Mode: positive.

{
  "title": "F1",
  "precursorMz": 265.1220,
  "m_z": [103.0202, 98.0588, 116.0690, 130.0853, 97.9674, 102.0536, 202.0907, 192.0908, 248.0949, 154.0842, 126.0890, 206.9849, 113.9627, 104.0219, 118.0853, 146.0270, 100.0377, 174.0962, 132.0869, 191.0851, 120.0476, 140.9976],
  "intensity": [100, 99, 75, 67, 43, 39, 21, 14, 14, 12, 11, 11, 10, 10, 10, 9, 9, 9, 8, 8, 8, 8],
  "assignment": ["C4H7OS+ (C6H14N2O3 lost)", "C5H8NO+ (C5H13NO3S lost)", "C5H10NO2+ (C5H11NO2S lost)", "C6H12NO2+ (C4H9NO2S lost)", "C3NOS+ (C7H21NO3 lost)", "C4H8NO2+ (C6H13NO2S lost)", "C9H16NO2S+ (CH5NO2 lost)", "", "C10H18NO4S+ (NH3 lost)", "C8H12NO2+ (C2H9NO2S lost)", "C7H12NO+ (C3H9NO3S lost)", "", "C3NO2S+ (C7H21NO2 lost)", "", "C5H12NO2+ (C5H9NO2S lost)", "C5H8NO2S+ (C5H13NO2 lost)", "C4H6NO2+ (C6H15NO2S lost)", "", "", "C7H15N2O2S+ (C3H6O2 lost)", "C4H10NOS+ (C6H11NO3 lost)", ""]
}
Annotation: Likely formula C10H20N2O4S ([M+H]+, ion C10H21N2O4S+). This scan alone may not settle the call. (p = 0.76). RT 1.7 min.

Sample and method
Organism: Photorhabdus or Xenorhabdus
Mass spectrometer: impact
Preparation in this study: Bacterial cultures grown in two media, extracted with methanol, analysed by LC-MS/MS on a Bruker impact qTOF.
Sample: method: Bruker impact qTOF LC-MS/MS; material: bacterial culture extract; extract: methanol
Project: PhotoXeno Thai screen
Accession: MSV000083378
